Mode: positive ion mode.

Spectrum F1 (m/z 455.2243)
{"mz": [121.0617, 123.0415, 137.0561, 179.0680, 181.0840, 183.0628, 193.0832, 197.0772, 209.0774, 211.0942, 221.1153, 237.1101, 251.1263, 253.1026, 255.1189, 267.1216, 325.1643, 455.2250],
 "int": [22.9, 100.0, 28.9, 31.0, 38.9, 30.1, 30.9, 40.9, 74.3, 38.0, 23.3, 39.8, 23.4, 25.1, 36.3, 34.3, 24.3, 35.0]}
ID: C21H36NaO9+; most likely C21H36O9 as [M+Na]+. No structure assigned. This scan alone may not settle the call. Eluted at 12.1 min.
Annotated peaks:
  121.0617 C6H10NaO+
  137.0561 C6H10NaO2+
  197.0772 C8H14NaO4+
  325.1643 C17H25O6+
  455.2250 C21H36NaO9+ (precursor)

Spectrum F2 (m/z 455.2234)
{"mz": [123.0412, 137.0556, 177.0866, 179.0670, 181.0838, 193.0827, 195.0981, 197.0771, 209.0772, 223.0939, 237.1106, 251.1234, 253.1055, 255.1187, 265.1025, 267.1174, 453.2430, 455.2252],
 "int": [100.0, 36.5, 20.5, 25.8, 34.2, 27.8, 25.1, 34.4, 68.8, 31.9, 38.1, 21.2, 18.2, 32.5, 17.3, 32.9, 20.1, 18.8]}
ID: C21H36NaO9+; most likely C21H36O9 as [M+Na]+. No structure assigned. This scan alone may not settle the call. Eluted at 11.7 min.
Annotated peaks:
  123.0412 C5H8NaO2+
  137.0556 C6H10NaO2+
  177.0866 C9H14NaO2+
  197.0771 C8H14NaO4+
  265.1025 C12H18NaO5+
  267.1174 C12H20NaO5+
  455.2252 C21H36NaO9+ (precursor)

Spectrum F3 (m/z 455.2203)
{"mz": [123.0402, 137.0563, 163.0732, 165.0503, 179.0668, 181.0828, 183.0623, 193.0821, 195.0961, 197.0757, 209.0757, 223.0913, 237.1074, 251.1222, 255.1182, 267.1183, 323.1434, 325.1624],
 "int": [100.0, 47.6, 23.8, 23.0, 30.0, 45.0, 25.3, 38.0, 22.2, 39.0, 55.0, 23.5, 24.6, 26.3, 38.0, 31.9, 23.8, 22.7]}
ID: C21H36NaO9+; most likely C21H36O9 as [M+Na]+. No structure assigned. This scan alone may not settle the call. Eluted at 11.5 min.
Annotated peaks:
  123.0402 C5H8NaO2+
  137.0563 C6H10NaO2+
  165.0503 C7H10NaO3+
  179.0668 C8H12NaO3+
  193.0821 C9H14NaO3+
  195.0961 C9H16NaO3+
  197.0757 C8H14NaO4+
  209.0757 C9H14NaO4+
  223.0913 C10H16NaO4+
  237.1074 C11H18NaO4+
  251.1222 C12H20NaO4+
  323.1434 C15H24NaO6+

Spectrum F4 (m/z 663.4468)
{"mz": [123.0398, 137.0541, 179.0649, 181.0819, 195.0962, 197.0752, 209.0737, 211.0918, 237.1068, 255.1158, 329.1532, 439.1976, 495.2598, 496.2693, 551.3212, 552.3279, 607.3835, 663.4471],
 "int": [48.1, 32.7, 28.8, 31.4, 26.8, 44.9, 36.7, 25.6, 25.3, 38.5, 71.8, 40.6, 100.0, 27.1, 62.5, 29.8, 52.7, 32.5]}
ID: Tentatively Tris(2,4-di-tert-butylphenyl)phosphate, CC(C)(C)c1ccc(OP(=O)(Oc2ccc(C(C)(C)C)cc2C(C)(C)C)Oc2ccc(C(C)(C)C)cc2C(C)(C)C)c(C(C)(C)C)c1 or a related isomer (C42H63O4P, [M+H]+). Eluted at 11.1 min.

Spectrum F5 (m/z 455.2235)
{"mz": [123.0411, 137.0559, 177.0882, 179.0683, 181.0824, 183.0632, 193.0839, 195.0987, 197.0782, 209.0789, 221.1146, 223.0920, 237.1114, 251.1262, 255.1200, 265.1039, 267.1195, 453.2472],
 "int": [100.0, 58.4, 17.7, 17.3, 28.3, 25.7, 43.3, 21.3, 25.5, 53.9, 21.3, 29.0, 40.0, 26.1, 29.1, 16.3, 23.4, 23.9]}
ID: C21H36NaO9+; most likely C21H36O9 as [M+Na]+. No structure assigned. This scan alone may not settle the call. Eluted at 12.0 min.
Annotated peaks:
  123.0411 C5H8NaO2+
  137.0559 C6H10NaO2+
  181.0824 C8H14NaO3+
  223.0920 C10H16NaO4+
  237.1114 C13H17O4+
  265.1039 C12H18NaO5+

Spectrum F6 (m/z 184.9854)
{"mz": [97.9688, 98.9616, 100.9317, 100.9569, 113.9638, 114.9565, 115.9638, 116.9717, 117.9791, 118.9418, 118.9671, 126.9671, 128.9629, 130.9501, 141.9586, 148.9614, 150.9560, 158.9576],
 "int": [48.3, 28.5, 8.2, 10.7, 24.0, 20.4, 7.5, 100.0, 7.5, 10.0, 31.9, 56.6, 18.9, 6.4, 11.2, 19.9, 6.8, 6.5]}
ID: Likely inorganic or metal-containing ion. Eluted at 12.3 min.

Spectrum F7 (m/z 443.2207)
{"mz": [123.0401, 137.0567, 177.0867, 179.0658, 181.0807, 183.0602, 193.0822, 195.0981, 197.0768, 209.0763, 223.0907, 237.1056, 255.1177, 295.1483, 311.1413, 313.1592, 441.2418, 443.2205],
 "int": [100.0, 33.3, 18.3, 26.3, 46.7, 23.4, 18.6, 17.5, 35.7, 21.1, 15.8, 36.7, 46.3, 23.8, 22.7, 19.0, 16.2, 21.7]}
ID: Tentative composition C20H36NaO9+. This ion alone may not settle the call. Eluted at 11.4 min.
Annotated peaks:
  123.0401 C5H8NaO2+
  137.0567 C6H10NaO2+
  177.0867 C9H14NaO2+
  179.0658 C8H12NaO3+
  181.0807 C8H14NaO3+
  183.0602 C7H12NaO4+
  193.0822 C9H14NaO3+
  197.0768 C8H14NaO4+
  209.0763 C9H14NaO4+
  223.0907 C10H16NaO4+
  237.1056 C11H18NaO4+
  255.1177 C11H20NaO5+
  295.1483 C14H24NaO5+
  311.1413 C14H24NaO6+

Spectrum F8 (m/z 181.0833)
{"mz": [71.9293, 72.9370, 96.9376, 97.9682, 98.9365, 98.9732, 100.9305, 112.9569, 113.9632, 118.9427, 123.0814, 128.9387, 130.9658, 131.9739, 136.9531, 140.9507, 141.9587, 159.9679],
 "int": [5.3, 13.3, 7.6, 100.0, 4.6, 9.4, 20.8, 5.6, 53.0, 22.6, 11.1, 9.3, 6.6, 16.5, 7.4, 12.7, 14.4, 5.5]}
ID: Likely inorganic or metal-containing ion. Eluted at 12.4 min.

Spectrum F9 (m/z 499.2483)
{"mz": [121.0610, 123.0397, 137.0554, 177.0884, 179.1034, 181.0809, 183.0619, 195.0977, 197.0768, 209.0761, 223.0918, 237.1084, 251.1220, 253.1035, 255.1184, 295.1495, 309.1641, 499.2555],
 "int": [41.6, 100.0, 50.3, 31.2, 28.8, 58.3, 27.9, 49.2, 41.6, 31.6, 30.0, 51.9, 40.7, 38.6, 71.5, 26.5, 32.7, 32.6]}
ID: Tentative composition C23H40NaO10+. This scan alone may not settle the call. Eluted at 11.6 min.
Annotated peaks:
  121.0610 C6H10NaO+
  123.0397 C5H8NaO2+
  137.0554 C6H10NaO2+
  179.1034 C9H16NaO2+
  181.0809 C8H14NaO3+
  195.0977 C9H16NaO3+
  197.0768 C8H14NaO4+
  209.0761 C9H14NaO4+
  223.0918 C10H16NaO4+
  251.1220 C12H20NaO4+

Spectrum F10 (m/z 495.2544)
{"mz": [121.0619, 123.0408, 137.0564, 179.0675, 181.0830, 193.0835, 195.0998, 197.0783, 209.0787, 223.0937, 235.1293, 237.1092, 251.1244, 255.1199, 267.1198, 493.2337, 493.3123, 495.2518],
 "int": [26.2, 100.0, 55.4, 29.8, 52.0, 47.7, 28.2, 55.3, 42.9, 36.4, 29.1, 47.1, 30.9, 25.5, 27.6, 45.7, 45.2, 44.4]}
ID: Ranked ion formulas (unconfirmed): C24H40NaO9+ (score 0.12, explains 95%). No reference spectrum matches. Eluted at 12.0 min.

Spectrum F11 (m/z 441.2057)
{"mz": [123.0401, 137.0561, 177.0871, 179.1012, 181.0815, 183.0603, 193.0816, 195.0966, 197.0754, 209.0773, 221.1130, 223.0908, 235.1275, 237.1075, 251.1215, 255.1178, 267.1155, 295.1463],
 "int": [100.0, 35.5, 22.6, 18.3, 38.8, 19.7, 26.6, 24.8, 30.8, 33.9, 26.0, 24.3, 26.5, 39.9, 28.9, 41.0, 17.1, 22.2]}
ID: C20H34NaO9+; most likely C20H34O9 as [M+Na]+. No structure assigned. This scan alone may not settle the call. Eluted at 11.3 min.
Annotated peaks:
  123.0401 C5H8NaO2+
  137.0561 C6H10NaO2+
  177.0871 C9H14NaO2+
  179.1012 C9H16NaO2+
  181.0815 C8H14NaO3+
  183.0603 C7H12NaO4+
  193.0816 C9H14NaO3+
  195.0966 C9H16NaO3+
  197.0754 C8H14NaO4+
  221.1130 C11H18NaO3+
  223.0908 C10H16NaO4+
  235.1275 C12H20NaO3+
  237.1075 C11H18NaO4+
  251.1215 C12H20NaO4+
  255.1178 C11H20NaO5+
  267.1155 C12H20NaO5+
  295.1463 C14H24NaO5+

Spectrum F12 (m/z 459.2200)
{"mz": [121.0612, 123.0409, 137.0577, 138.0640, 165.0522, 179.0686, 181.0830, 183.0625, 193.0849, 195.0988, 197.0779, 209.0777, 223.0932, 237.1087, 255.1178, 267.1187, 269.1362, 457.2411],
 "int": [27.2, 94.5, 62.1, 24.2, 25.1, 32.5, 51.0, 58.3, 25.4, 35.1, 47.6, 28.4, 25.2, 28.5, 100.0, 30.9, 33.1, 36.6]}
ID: Tentative composition C20H36NaO10+. This ion alone may not settle the call. Eluted at 12.1 min.
Annotated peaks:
  121.0612 C6H10NaO+
  123.0409 C5H8NaO2+
  193.0849 C11H13O3+
  255.1178 C11H20NaO5+
  267.1187 C12H20NaO5+

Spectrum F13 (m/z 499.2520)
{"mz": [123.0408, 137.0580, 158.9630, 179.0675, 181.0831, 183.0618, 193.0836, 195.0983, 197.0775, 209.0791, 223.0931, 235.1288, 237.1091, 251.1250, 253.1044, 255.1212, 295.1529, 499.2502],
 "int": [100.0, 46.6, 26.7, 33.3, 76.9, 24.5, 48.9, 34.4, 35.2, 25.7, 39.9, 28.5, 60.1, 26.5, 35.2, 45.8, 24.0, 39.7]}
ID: Tentative composition C23H40NaO10+. This scan alone may not settle the call. Eluted at 12.2 min.
Annotated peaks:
  123.0408 C5H8NaO2+
  183.0618 C7H12NaO4+
  499.2502 C23H40NaO10+ (precursor)

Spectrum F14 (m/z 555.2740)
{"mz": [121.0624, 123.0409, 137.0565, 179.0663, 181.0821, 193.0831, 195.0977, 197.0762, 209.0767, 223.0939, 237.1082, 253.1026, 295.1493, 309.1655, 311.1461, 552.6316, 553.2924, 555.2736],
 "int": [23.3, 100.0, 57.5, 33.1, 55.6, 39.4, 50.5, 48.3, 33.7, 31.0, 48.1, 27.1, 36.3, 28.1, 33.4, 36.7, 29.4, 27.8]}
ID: Ranked ion formulas (unconfirmed): C26H44NaO11+ (score 0.08, explains 91%). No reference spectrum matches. Eluted at 11.9 min.

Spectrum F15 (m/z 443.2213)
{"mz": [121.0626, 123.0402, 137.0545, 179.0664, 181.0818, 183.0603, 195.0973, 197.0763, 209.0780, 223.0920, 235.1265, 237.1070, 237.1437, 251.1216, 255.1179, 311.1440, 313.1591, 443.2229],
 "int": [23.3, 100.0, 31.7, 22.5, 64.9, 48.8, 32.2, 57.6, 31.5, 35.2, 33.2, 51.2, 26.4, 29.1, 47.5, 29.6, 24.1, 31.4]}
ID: Tentative composition C20H36NaO9+. This scan alone may not settle the call. Eluted at 11.6 min.
Annotated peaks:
  123.0402 C5H8NaO2+
  179.0664 C8H12NaO3+
  181.0818 C8H14NaO3+
  183.0603 C7H12NaO4+
  195.0973 C9H16NaO3+
  197.0763 C8H14NaO4+
  223.0920 C10H16NaO4+
  235.1265 C12H20NaO3+
  237.1070 C11H18NaO4+
  237.1437 C12H22NaO3+
  251.1216 C12H20NaO4+
  255.1179 C11H20NaO5+
  311.1440 C14H24NaO6+
  443.2229 C20H36NaO9+ (precursor)

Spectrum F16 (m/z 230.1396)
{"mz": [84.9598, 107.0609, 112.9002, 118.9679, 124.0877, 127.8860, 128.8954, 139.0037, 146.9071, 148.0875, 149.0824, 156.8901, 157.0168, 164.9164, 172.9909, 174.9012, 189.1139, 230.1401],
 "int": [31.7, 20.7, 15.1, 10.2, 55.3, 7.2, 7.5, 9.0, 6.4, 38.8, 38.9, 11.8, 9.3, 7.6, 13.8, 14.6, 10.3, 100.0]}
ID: Tentative composition C12H16N5+. Eluted at 12.3 min.
Annotated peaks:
  107.0609 C6H7N2+
  124.0877 C6H10N3+
  148.0875 C8H10N3+ loss of C4H6N2
  149.0824 C7H9N4+ loss of C5H7N
  189.1139 C10H13N4+ loss of C2H3N
  230.1401 C12H16N5+ (precursor)

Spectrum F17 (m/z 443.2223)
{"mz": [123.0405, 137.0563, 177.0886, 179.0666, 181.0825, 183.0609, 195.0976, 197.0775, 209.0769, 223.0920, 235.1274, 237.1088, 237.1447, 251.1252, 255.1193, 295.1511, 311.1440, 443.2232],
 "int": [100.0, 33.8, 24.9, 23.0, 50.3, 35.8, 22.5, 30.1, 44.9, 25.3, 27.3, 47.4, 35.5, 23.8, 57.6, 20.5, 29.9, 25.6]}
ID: Tentative composition C20H36NaO9+. This scan alone may not settle the call. Eluted at 11.6 min.
Annotated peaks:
  123.0405 C5H8NaO2+
  137.0563 C6H10NaO2+
  179.0666 C8H12NaO3+
  181.0825 C8H14NaO3+
  183.0609 C7H12NaO4+
  195.0976 C9H16NaO3+
  209.0769 C9H14NaO4+
  223.0920 C10H16NaO4+
  235.1274 C12H20NaO3+
  251.1252 C12H20NaO4+
  295.1511 C14H24NaO5+
  311.1440 C14H24NaO6+
  443.2232 C20H36NaO9+ (precursor)

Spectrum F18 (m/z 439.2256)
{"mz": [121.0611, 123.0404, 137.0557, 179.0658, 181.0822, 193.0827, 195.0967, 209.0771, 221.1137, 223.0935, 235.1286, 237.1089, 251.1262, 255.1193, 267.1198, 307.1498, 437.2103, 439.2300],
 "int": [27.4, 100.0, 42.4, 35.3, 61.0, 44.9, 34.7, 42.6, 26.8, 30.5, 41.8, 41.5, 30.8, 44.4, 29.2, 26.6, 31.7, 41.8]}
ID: Ranked ion formulas (unconfirmed): C21H36NaO8+ (score 0.10, explains 100%). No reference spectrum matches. Eluted at 11.7 min.

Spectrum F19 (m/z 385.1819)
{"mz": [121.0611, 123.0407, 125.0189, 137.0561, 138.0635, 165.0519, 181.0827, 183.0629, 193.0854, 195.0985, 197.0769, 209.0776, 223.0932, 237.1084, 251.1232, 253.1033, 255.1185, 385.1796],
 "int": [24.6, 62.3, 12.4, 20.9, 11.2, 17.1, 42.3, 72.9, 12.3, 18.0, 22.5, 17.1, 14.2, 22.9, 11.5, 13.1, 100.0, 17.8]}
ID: Tentative composition C17H30NaO8+. Eluted at 11.9 min.
Annotated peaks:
  121.0611 C6H10NaO+
  123.0407 C5H8NaO2+
  125.0189 C4H6NaO3+
  137.0561 C6H10NaO2+
  193.0854 C11H13O3+
  197.0769 C8H14NaO4+
  223.0932 C10H16NaO4+
  237.1084 C11H18NaO4+
  253.1033 C11H18NaO5+
  385.1796 C17H30NaO8+ (precursor)

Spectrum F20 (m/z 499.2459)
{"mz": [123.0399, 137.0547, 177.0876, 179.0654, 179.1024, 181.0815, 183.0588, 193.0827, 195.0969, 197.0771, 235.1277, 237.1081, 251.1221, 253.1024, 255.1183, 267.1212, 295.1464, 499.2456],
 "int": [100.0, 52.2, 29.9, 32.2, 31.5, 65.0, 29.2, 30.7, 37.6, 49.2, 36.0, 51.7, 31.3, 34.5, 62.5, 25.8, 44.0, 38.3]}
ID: Tentative composition C23H40NaO10+. This scan alone may not settle the call. Eluted at 11.1 min.
Annotated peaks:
  123.0399 C5H8NaO2+
  137.0547 C6H10NaO2+
  177.0876 C9H14NaO2+
  179.0654 C8H12NaO3+
  179.1024 C9H16NaO2+
  181.0815 C8H14NaO3+
  195.0969 C9H16NaO3+
  197.0771 C8H14NaO4+
  235.1277 C12H20NaO3+
  251.1221 C12H20NaO4+
  295.1464 C14H24NaO5+
  499.2456 C23H40NaO10+ (precursor)

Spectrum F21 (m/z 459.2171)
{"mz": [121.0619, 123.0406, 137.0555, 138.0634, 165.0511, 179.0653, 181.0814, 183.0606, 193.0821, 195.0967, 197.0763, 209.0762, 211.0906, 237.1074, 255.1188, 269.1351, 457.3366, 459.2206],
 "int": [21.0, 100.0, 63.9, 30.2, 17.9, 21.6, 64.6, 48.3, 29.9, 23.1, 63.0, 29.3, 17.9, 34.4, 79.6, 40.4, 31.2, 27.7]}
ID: No formula scored well. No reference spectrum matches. Eluted at 11.5 min.

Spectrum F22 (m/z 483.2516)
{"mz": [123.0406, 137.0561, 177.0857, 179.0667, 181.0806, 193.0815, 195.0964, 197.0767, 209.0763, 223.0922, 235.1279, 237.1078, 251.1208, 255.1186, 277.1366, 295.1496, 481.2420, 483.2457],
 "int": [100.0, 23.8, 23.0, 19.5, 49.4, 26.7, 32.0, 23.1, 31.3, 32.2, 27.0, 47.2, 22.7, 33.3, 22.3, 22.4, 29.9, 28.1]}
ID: Tentative composition C23H40NaO9+. This scan alone may not settle the call. Eluted at 11.5 min.
Annotated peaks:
  123.0406 C5H8NaO2+
  137.0561 C6H10NaO2+
  177.0857 C9H14NaO2+
  179.0667 C8H12NaO3+
  181.0806 C8H14NaO3+
  193.0815 C9H14NaO3+
  195.0964 C9H16NaO3+
  197.0767 C8H14NaO4+
  209.0763 C9H14NaO4+
  223.0922 C10H16NaO4+
  235.1279 C12H20NaO3+
  251.1208 C12H20NaO4+
  277.1366 C14H22NaO4+

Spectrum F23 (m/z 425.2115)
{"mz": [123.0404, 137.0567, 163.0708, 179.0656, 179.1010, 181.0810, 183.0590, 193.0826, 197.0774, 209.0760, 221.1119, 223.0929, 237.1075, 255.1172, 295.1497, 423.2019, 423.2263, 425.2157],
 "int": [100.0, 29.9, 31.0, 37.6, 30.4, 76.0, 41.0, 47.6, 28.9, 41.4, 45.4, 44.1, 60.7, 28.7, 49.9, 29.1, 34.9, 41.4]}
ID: C20H34NaO8+; most likely C20H34O8 as [M+Na]+. No structure assigned. Eluted at 11.5 min.
Annotated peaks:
  123.0404 C5H8NaO2+
  137.0567 C6H10NaO2+
  163.0708 C8H12NaO2+
  179.0656 C8H12NaO3+
  179.1010 C9H16NaO2+
  181.0810 C8H14NaO3+
  209.0760 C9H14NaO4+
  221.1119 C11H18NaO3+
  237.1075 C11H18NaO4+
  255.1172 C11H20NaO5+
  425.2157 C20H34NaO8+ (precursor)

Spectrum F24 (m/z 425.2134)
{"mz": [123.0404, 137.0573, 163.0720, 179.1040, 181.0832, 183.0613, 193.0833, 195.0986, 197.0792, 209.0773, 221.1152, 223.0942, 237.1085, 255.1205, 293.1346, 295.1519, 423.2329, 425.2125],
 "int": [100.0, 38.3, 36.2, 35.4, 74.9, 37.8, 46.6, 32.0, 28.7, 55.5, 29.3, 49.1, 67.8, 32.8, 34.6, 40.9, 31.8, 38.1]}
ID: C20H34NaO8+; most likely C20H34O8 as [M+Na]+. No structure assigned. This scan alone may not settle the call. Eluted at 12.0 min.
Annotated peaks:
  123.0404 C5H8NaO2+
  163.0720 C8H12NaO2+
  183.0613 C7H12NaO4+
  293.1346 C14H22NaO5+
  425.2125 C20H34NaO8+ (precursor)

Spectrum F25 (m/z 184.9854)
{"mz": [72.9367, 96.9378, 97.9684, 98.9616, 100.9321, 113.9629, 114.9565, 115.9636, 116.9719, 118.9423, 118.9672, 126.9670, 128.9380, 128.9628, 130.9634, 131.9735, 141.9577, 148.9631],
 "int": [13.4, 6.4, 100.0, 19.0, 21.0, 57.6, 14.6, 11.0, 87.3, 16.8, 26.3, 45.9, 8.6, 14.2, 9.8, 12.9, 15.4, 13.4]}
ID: Likely inorganic or metal-containing ion. Eluted at 12.3 min.

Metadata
Organism or sample type: Mus musculus
Acquired on: maXis
Study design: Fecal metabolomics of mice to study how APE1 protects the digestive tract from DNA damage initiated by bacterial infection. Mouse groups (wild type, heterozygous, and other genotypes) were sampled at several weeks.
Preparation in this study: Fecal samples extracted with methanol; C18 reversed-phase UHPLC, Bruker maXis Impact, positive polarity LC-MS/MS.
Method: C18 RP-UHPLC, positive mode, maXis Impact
Extract: methanol
Material: feces
Project: SEED Mouse Fecal
Repository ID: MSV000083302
